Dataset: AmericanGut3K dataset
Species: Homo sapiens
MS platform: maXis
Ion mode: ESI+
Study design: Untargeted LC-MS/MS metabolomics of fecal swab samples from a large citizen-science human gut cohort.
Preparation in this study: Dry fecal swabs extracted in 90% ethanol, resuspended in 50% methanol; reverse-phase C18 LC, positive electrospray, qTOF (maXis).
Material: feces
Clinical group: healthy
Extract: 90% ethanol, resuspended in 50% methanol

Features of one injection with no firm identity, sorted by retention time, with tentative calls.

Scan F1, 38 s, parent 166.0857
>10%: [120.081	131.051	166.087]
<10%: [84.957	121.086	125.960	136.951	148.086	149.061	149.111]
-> Tentatively Phenylalanine, NC(Cc1ccccc1)C(=O)O (C9H11NO2, [M+H]+). This scan alone may not settle the call. (p = 0.65).
Structure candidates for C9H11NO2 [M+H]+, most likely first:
65% Phenylalanine, NC(Cc1ccccc1)C(=O)O
35% something else
Peaks:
m/z 120.081 C8H10N+
m/z 166.087 C9H12NO2+ precursor

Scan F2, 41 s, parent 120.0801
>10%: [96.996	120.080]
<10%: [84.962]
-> Ion formula probably C8H10N+. This scan alone may not settle the call.

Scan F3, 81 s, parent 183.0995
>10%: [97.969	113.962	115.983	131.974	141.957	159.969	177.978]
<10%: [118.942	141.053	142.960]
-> Likely inorganic or metal-containing ion. (p = 0.80)
